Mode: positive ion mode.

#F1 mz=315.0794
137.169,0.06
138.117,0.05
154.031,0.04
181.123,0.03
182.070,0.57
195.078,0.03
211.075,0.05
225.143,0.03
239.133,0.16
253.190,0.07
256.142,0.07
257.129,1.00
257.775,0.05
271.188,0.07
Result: Ion formula probably C10H16N2NaO8+. This scan alone may not settle the call. Some main peaks are unassigned, so the spectrum may be mixed. tR 3.2 min.

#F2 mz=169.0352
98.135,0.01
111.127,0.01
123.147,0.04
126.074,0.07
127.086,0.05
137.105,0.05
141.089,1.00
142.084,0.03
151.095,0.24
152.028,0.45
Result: Composition C5H5N4O3+; not identified further. This scan alone may not settle the call. Some main peaks are unassigned, so the spectrum may be mixed. tR 3.2 min.

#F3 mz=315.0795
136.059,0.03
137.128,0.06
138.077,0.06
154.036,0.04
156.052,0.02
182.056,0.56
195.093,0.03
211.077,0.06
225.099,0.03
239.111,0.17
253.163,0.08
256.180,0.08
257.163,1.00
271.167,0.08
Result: Ion formula probably C10H16N2NaO8+. This scan alone may not settle the call. Some main peaks are unassigned, so the spectrum may be mixed. tR 3.2 min.

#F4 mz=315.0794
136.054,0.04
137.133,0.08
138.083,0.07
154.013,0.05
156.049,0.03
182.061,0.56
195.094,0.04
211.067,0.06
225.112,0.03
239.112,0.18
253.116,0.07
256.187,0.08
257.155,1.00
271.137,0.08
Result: Ion formula probably C10H16N2NaO8+. This scan alone may not settle the call. Some main peaks are unassigned, so the spectrum may be mixed. tR 3.2 min.

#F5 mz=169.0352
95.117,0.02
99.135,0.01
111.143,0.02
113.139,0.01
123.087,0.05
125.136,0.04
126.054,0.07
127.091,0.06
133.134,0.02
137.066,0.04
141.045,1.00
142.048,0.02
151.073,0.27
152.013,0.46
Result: [M+H]+ of C5H4N4O3, probably Uric acid, O=c1[nH]c(=O)c2[nH]c(O)nc2[nH]1. Some main peaks are unassigned, so the spectrum may be mixed. tR 3.2 min.

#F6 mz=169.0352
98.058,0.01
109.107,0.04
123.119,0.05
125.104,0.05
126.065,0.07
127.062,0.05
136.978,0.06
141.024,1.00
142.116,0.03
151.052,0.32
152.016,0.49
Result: Ion formula probably C5H5N4O3+. This scan alone may not settle the call. Some main peaks are unassigned, so the spectrum may be mixed. tR 3.2 min.

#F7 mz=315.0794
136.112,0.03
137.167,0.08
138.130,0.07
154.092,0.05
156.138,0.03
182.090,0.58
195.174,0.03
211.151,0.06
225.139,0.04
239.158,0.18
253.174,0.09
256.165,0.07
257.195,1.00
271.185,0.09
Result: Ion formula probably C10H16N2NaO8+. This scan alone may not settle the call. Some main peaks are unassigned, so the spectrum may be mixed. tR 3.2 min.

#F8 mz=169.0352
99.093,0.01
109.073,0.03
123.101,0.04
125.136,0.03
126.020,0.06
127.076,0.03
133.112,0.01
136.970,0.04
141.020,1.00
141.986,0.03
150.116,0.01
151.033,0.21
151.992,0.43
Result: Composition C5H5N4O3+; not identified further. This scan alone may not settle the call. Some main peaks are unassigned, so the spectrum may be mixed. tR 3.2 min.

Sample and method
Source: Homo sapiens
MS platform: LTQ Orbitrap Velos (Thermo Scientific)
Material: maternal plasma
Dataset: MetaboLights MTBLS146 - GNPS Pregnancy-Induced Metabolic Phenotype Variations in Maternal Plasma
Keywords: Homo sapiens
